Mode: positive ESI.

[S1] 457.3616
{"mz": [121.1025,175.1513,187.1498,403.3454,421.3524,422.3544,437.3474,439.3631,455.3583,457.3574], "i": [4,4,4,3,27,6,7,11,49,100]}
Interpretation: Best ion formula, uncertain: C30H47O3+. The selected precursor is its M+2 isotope peak. Retention time: 8.1 min.

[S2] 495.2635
{"mz": [89.0621,133.0873,365.1968,385.1540,393.2054,439.2024,441.2169,442.2194,493.3277,495.2634], "i": [10,12,13,24,8,7,100,13,10,24], "ion": ["","","","C22H26O4P+ (C8H14 lost)","","C26H32O4P+ (C4H8 lost)","C26H34O4P+ (C4H6 lost)","","","C30H40O4P+ (precursor)"]}
Interpretation: Best ion formula, uncertain: C30H40O4P+. This scan alone may not settle the call. (p = 0.73). Retention time: 8.1 min.
Candidates for C30H39O4P [M+H]+, with the chance of each: tris(4-tert-butylphenyl) phosphate, CC(C)(C)c1ccc(OP(=O)(Oc2ccc(C(C)(C)C)cc2)Oc2ccc(C(C)(C)C)cc2)cc1 (0.22); tris[4-(2-methylpropyl)phenyl] phosphate, CC(C)Cc1ccc(OP(=O)(Oc2ccc(CC(C)C)cc2)Oc2ccc(CC(C)C)cc2)cc1 (0.08); Tris(tert-butylphenyl) phosphate, CC(C)(C)c1ccccc1OP(=O)(Oc1ccccc1C(C)(C)C)Oc1ccccc1C(C)(C)C (0.03); not listed (0.67)

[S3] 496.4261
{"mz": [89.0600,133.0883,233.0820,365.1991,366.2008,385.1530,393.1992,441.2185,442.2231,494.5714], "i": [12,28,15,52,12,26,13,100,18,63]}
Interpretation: Best ion formula, uncertain: C26H58NO7+. This scan alone may not settle the call. Much of the strong signal is not assigned to this ion. Retention time: 8.1 min.

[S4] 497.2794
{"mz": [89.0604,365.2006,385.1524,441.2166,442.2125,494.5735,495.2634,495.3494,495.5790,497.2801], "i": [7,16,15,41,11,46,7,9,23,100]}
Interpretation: The ion is C28H43NaO4P+. This ion alone may not settle the call. Retention time: 8.2 min.

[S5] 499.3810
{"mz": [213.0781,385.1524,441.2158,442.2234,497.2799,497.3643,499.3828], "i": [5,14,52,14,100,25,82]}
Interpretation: Best ion formula, uncertain: C32H51O4+. This scan alone may not settle the call. Much of the strong signal is not assigned to this ion. Retention time: 8.2 min.

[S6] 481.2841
{"mz": [425.2187,479.3455,479.3778,481.2831], "i": [18,6,4,100], "ion": ["C28H29N2O2+ (C4H8 lost)","","","C32H37N2O2+ (precursor)"]}
Interpretation: Best ion formula, uncertain: C32H37N2O2+. This scan alone may not settle the call. (p = 0.71). Retention time: 8.2 min.
Candidates for C32H36N2O2 [M+H]+, with the chance of each: 4-[4-(4-butoxyanilino)phenyl]-N-(4-butoxyphenyl)aniline, CCCCOc1ccc(Nc2ccc(-c3ccc(Nc4ccc(OCCCC)cc4)cc3)cc2)cc1 (0.06); CCCCn1c2cc3c(=O)c4c(C)cc(C)cc4n(CCCC)c3cc2c(=O)c2c(C)cc(C)cc21 (0.05); 2,5,9-tributyl-12H-quinolino[2,3-b]acridine-7,14-dione, CCCCc1ccc2[nH]c3cc4c(=O)c5cc(CCCC)ccc5n(CCCC)c4cc3c(=O)c2c1 (0.03); not listed (0.86)

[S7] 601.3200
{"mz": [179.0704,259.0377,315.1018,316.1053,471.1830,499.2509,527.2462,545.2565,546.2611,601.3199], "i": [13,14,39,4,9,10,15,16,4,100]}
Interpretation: Neutral losses: C4H8 to 545.2565. Formula candidates: C37H45O7+ (97% of fragment height). Retention time: 8.3 min.

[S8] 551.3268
{"mz": [338.1131,421.1884,449.2531,450.2595,451.2713,477.2514,478.2483,495.2636,549.3083,551.3253], "i": [2,2,9,2,6,11,2,4,5,100], "ion": ["","C25H26FN2O3+ (C8H18O lost)","C31H33N2O+ (C2H11FO3 lost)","","","C29H34FN2O3+ (C4H10O lost)","","C29H36FN2O4+ (C4H8 lost)","","C33H44FN2O4+ (precursor)"]}
Interpretation: C33H44FN2O4+; most likely C33H43FN2O4 as [M+H]+. No structure assigned. This scan alone may not settle the call. (p = 0.71). Retention time: 8.4 min.
Candidates for C33H43FN2O4 [M+H]+, with the chance of each: Cc1nc2c(cc(C3CCC(C)(C)CC3)n2C)c(-c2cc(F)c3c(c2C)CCCO3)c1C(OC(C)(C)C)C(=O)O (0.27); not listed (0.73)

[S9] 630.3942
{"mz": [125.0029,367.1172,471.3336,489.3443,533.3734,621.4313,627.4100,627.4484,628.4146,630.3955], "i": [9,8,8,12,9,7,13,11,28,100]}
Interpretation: No confident match or formula. Retention time: 8.5 min.

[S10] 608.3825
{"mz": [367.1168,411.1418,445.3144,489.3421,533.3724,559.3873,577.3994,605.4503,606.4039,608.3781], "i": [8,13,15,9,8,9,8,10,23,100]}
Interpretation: Unknown. Retention time: 8.5 min.

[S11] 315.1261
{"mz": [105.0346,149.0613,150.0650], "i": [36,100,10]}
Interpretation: Best ion formula, uncertain: C18H19O5+. Much of the strong signal is not assigned to this ion. Retention time: 8.5 min.

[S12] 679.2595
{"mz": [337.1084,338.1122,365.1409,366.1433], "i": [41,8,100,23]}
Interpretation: Formula candidates: C33H43O15+ (91% of fragment height). Retention time: 8.5 min.

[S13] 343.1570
{"mz": [105.0346,106.0402,163.0768,164.0815], "i": [100,4,96,12], "ion": ["C7H5O+","","C10H11O2+ (C10H12O3 lost)",""]}
Interpretation: [M+H]+ of C20H22O5; best candidate, uncertain: Di(propylene glycol) dibenzoate, CC(COCC(C)OC(=O)c1ccccc1)OC(=O)c1ccccc1. Likely class: Benzene and substituted derivatives. (p = 0.61). Retention time: 8.8 min.
Candidates for C20H22O5 [M+H]+, with the chance of each: Di(propylene glycol) dibenzoate, CC(COCC(C)OC(=O)c1ccccc1)OC(=O)c1ccccc1 (0.61); 2-(2-benzoyloxypropoxy)propyl benzoate, CC(COC(=O)c1ccccc1)OCC(C)OC(=O)c1ccccc1 (0.11); 3-(3-benzoyloxypropoxy)propyl benzoate, O=C(OCCCOCCCOC(=O)c1ccccc1)c1ccccc1 (0.10); 2-(1-benzoyloxypropan-2-yloxy)propyl benzoate, CC(COC(=O)c1ccccc1)OC(C)COC(=O)c1ccccc1 (0.09); not listed (0.09)

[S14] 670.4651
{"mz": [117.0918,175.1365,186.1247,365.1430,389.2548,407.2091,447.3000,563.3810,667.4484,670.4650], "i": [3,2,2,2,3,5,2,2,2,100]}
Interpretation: Formula candidates: C40H64NO7+ (87% of fragment height). Retention time: 8.9 min.

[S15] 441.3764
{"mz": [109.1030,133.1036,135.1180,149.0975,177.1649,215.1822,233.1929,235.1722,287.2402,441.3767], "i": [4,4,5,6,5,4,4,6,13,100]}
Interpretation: The ion is C30H49O2+. This scan alone may not settle the call. Retention time: 9.0 min.

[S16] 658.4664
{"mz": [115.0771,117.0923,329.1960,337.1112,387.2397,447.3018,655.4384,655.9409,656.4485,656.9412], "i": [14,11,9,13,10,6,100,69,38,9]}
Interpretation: Fragments with one fitting formula: 117.0923 C6H13O2+. Retention time: 9.0 min.

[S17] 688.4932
{"mz": [117.0915,157.1057,175.1355,233.1756,389.2558,447.2994,505.3399,563.3839,621.4218,679.4625], "i": [100,36,77,35,65,62,51,44,42,38], "ion": ["C6H13O2+","","","C12H25O4+","C20H37O7+","C23H43O8+","C26H49O9+ (C11H21NO lost)","C29H55O10+ (C8H15N lost)","",""]}
Interpretation: Best ion formula, uncertain: C37H70NO10+. This ion alone may not settle the call. (p = 0.62). Retention time: 9.0 min.

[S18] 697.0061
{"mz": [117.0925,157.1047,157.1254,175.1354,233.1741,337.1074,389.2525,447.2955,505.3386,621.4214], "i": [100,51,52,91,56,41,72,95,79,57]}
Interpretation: Fragments with one fitting formula: 117.0925 C6H13O2+. Retention time: 9.0 min.

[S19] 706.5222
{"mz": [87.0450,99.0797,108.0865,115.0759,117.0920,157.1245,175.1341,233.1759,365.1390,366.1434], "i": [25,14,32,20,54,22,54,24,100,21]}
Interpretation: Fragments with one fitting formula: 87.0450 C4H7O2+. Retention time: 9.2 min.

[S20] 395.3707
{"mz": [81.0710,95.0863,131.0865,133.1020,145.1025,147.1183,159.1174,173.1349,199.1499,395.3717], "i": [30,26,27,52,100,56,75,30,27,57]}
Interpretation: Fragments with one fitting formula: 95.0863 C7H11+, 81.0710 C6H9+. Formula candidates: C29H47+ (79% of fragment height). Retention time: 9.3 min.

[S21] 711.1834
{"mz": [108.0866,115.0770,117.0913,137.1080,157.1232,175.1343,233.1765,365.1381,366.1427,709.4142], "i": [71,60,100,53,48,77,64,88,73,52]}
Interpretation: Fragments with one fitting formula: 137.1080 C8H13N2+, 115.0770 C6H11O2+. Retention time: 9.3 min.

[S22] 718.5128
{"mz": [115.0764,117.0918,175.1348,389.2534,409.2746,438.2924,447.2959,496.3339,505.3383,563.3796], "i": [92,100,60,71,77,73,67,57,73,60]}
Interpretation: Formula candidates: C38H72NO11+ (92% of fragment height). Retention time: 9.3 min.

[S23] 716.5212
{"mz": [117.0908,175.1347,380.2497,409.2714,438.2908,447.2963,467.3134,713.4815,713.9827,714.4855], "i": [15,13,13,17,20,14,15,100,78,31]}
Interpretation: Best ion formula, uncertain: C39H75NO8P+. This scan alone may not settle the call. Much of the strong signal is not assigned to this ion. Retention time: 9.4 min.

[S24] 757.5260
{"mz": [117.0917,157.1046,175.1349,186.1258,389.2552,447.2979,505.3377,563.3807,621.4242,757.5265], "i": [5,2,3,2,3,3,3,3,3,100], "ion": ["C6H13O2+","","","","","","","","","C42H75N2NaO6P+ (precursor)"]}
Interpretation: Best ion formula, uncertain: C42H75N2NaO6P+. This ion alone may not settle the call. (p = 0.88). Retention time: 9.4 min.

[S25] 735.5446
{"mz": [87.0443,99.0806,108.0871,115.0757,117.0914,137.1068,157.1234,175.1340,233.1775,337.1059], "i": [49,40,60,55,100,39,52,77,39,23], "ion": ["C4H7O2+","C6H11O+","","C6H11O2+","C6H13O2+","","C9H17O2+","","",""]}
Interpretation: Best ion formula, uncertain: C42H76N2O6P+. This scan alone may not settle the call. (p = 0.87). Retention time: 9.5 min.

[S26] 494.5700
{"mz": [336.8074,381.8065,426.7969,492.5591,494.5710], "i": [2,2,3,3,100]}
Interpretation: The ion is C34H72N+. This scan alone may not settle the call. Retention time: 9.5 min.

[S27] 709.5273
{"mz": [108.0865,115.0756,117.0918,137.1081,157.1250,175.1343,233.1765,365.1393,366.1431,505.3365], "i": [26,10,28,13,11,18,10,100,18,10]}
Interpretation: Fragments with one fitting formula: 137.1081 C8H13N2+. Retention time: 9.5 min.

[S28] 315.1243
{"mz": [105.0342,106.0377,149.0603,150.0640], "i": [49,4,100,11], "ion": ["C7H5O+","","C9H9O2+ (C9H10O3 lost)",""]}
Interpretation: Likely Diethylene glycol dibenzoate, O=C(OCCOCCOC(=O)c1ccccc1)c1ccccc1 or a close isomer (C18H18O5, [M+H]+). (p = 0.89). Retention time: 9.6 min.
Candidates for C18H18O5 [M+H]+, with the chance of each: Diethylene glycol dibenzoate, O=C(OCCOCCOC(=O)c1ccccc1)c1ccccc1 (0.45); not listed (0.55)

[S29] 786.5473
{"mz": [117.0912,175.1352,389.2537,447.2964,505.3372,563.3851,621.4290,679.4641,737.5072,786.5464], "i": [3,4,4,6,5,4,3,3,3,100], "ion": ["C6H13O2+","","","","","","","","","C44H78NNaO7P+ (precursor)"]}
Interpretation: Likely the lipid PC O-36:6 (C44H78NO7P, [M+Na]+). This ion alone may not settle the call. (p = 0.73). Retention time: 9.6 min.

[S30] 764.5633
{"mz": [87.0444,99.0808,108.0864,115.0761,117.0919,137.1071,157.1229,166.1295,175.1341,233.1761], "i": [42,38,77,61,97,38,43,19,100,42], "ion": ["C4H7O2+","C6H11O+","","C6H11O2+","C6H13O2+","","C9H17O2+","","C9H19O3+","C12H25O4+"]}
Interpretation: Best ion formula, uncertain: C44H79NO7P+. This scan alone may not settle the call. (p = 0.75). Retention time: 9.7 min.

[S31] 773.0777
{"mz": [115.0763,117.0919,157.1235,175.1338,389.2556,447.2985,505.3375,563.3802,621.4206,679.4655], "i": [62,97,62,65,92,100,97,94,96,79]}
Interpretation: Fragments with one fitting formula: 157.1235 C9H17O2+. Retention time: 9.7 min.

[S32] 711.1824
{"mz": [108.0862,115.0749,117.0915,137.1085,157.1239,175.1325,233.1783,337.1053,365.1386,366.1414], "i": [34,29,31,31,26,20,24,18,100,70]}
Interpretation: Fragments with one fitting formula: 137.1085 C8H13N2+. Retention time: 9.8 min.

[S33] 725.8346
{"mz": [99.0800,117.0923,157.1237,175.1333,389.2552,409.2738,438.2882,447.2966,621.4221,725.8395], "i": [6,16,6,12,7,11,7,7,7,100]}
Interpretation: Fragments with one fitting formula: 157.1237 C9H17O2+, 117.0923 C6H13O2+. Retention time: 9.9 min.

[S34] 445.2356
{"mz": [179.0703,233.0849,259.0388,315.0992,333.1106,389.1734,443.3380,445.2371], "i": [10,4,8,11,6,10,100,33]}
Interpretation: Best ion formula, uncertain: C20H39NaO7P+. This scan alone may not settle the call. Much of the strong signal is not assigned to this ion. Retention time: 9.9 min.

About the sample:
Source: Homo sapiens
Mass spectrometer: maXis
Preparation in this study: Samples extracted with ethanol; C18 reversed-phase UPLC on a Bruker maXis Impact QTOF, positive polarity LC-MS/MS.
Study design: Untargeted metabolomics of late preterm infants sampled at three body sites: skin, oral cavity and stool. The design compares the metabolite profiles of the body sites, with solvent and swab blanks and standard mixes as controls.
Clinical group: healthy late preterm infant
Method: C18 RP-UPLC maXis Impact positive mode
Material: oral cavity swab
Accession: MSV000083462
